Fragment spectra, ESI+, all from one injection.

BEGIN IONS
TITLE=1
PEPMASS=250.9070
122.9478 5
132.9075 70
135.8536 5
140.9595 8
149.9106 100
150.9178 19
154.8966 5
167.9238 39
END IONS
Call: Likely inorganic or metal-containing ion. RT = 0.5 min

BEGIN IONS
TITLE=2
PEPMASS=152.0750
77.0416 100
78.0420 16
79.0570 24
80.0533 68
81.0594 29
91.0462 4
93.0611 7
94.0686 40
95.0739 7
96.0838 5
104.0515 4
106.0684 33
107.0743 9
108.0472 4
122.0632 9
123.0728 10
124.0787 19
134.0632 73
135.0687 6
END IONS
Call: Neutral losses: H2O to 134.0632, CO to 124.0787, CH2O2 to 106.0684, C2H5NO2 to 77.0416. RT = 0.7 min

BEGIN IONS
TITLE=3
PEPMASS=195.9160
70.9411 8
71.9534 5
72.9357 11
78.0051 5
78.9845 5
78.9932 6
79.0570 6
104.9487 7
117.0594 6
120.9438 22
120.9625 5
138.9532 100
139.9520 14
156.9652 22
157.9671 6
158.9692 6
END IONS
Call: Likely inorganic or metal-containing ion. RT = 0.5 min

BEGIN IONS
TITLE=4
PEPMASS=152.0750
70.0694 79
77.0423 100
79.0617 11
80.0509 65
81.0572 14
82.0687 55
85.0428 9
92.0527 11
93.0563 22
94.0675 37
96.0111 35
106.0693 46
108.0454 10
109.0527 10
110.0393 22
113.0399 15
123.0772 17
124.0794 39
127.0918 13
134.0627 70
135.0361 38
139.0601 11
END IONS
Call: Neutral losses: CO to 124.0794, CH2O2 to 106.0693, C4H8 to 96.0111, C2H5NO2 to 77.0423. RT = 0.8 min

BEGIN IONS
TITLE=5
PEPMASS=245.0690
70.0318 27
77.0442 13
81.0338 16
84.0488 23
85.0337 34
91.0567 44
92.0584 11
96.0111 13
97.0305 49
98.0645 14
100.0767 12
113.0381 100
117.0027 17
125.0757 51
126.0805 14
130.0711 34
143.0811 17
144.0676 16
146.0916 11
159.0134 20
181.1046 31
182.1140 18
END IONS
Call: By mass alone: 100.0767 C5H10NO+. RT = 0.7 min

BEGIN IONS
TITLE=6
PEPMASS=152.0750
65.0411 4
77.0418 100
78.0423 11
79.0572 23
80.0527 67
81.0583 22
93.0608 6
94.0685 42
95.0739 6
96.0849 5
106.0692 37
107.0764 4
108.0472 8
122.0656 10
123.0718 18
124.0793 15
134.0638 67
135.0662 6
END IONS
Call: Neutral losses: H2O to 134.0638, CO to 124.0793, CH2O2 to 106.0692, C2H5NO2 to 77.0418. RT = 0.7 min

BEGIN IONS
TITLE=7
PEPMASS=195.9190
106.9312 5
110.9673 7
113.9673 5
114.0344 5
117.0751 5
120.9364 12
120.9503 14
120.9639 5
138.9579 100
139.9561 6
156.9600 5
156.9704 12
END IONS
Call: Likely inorganic or metal-containing ion. RT = 0.5 min

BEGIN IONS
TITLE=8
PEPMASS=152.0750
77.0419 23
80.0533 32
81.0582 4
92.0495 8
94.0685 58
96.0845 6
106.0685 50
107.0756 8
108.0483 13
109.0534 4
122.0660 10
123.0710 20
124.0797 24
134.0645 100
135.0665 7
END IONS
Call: Neutral losses: H2O to 134.0645, CO to 124.0797, CH2O2 to 106.0685, C2H5NO2 to 77.0419. RT = 0.7 min

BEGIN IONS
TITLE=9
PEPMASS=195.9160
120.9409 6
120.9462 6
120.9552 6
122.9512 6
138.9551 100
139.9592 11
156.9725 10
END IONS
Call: Likely inorganic or metal-containing ion. RT = 0.5 min

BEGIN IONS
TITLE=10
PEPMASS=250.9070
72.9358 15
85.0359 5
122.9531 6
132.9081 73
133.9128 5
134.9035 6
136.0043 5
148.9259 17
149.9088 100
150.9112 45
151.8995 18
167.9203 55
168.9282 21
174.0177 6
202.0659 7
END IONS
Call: Likely inorganic or metal-containing ion. RT = 0.5 min

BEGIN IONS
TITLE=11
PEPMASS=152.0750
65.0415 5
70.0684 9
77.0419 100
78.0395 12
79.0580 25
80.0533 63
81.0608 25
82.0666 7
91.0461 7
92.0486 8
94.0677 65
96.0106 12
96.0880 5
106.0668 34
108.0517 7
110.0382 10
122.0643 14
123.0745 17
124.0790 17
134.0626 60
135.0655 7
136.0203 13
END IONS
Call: Neutral losses: CO to 124.0790, CH2O to 122.0643, C2H5NO2 to 77.0419. RT = 0.7 min

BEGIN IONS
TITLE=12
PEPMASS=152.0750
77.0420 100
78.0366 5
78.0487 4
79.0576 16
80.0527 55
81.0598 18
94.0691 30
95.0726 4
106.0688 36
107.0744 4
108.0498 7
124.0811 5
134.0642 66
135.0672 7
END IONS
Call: Neutral losses: H2O to 134.0642, CH2O2 to 106.0688, C2H5NO2 to 77.0420. RT = 0.6 min

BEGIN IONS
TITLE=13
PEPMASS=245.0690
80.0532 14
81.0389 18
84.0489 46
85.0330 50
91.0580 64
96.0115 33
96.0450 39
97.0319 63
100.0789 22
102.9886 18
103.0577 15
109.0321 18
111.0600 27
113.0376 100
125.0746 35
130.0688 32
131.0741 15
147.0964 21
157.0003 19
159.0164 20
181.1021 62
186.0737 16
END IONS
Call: By mass alone: 96.0450 C5H6NO+. RT = 0.7 min

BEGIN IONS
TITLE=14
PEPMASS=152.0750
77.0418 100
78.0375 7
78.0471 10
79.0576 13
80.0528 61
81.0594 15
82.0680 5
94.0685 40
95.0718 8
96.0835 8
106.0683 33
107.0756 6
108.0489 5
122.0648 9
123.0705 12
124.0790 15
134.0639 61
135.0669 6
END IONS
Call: Neutral losses: H2O to 134.0639, CO to 124.0790, CH2O2 to 106.0683, C2H5NO2 to 77.0418. RT = 0.7 min

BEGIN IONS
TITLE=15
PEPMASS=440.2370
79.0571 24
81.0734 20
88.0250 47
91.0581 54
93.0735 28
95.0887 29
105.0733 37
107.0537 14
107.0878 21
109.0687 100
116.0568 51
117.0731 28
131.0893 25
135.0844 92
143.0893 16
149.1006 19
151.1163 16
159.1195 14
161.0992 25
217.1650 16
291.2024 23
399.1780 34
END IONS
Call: Unknown. RT = 0.7 min

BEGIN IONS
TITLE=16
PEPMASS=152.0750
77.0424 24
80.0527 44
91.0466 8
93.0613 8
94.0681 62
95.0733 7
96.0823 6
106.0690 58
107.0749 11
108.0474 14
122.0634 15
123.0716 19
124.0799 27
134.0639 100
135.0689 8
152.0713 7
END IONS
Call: Neutral losses: H2O to 134.0639, CO to 124.0799, CH2O2 to 106.0690, C2H5NO2 to 77.0424. RT = 0.7 min

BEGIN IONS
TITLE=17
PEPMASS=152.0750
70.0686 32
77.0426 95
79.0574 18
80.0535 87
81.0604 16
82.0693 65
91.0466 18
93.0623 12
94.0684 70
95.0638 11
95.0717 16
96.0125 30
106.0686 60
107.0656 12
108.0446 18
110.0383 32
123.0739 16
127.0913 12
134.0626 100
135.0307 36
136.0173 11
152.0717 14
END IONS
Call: Neutral losses: CH2O2 to 106.0686, C4H8 to 96.0125, C2H5NO2 to 77.0426. RT = 0.8 min

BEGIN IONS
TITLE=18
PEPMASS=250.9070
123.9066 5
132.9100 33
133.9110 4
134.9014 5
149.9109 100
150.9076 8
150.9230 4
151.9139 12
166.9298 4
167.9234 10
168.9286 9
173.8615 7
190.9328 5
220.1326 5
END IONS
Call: Likely inorganic or metal-containing ion. RT = 0.6 min

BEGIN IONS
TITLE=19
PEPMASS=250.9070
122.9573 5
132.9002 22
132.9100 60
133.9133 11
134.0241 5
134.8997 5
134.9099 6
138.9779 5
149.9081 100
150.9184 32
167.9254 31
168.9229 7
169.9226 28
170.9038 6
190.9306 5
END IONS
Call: Likely inorganic or metal-containing ion. RT = 0.5 min

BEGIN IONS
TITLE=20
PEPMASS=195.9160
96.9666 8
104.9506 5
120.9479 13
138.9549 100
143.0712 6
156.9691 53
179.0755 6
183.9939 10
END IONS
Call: Likely inorganic or metal-containing ion. RT = 0.4 min

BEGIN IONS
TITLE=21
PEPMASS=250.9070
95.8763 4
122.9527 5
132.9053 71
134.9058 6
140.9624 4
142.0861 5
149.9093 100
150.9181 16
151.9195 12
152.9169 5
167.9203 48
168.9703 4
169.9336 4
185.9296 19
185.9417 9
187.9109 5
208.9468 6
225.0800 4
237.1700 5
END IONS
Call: Likely inorganic or metal-containing ion. RT = 0.5 min

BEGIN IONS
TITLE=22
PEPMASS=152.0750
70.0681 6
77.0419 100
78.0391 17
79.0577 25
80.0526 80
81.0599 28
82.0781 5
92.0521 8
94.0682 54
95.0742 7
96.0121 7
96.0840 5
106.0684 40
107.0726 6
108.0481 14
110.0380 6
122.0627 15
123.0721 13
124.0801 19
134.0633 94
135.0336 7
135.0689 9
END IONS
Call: Neutral losses: H2O to 134.0633, CO to 124.0801, CH2O2 to 106.0684, C2H5NO2 to 77.0419. RT = 0.7 min

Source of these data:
Organism or sample type: Gaeumannomyces graminis
MS platform: Xevo G2 Q-Tof
Preparation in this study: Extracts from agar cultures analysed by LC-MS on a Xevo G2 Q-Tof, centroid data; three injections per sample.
Study: Cocultivos B. velezensis contra patogenos B. glumae, G. graminis y R. solani
Tags: coculture
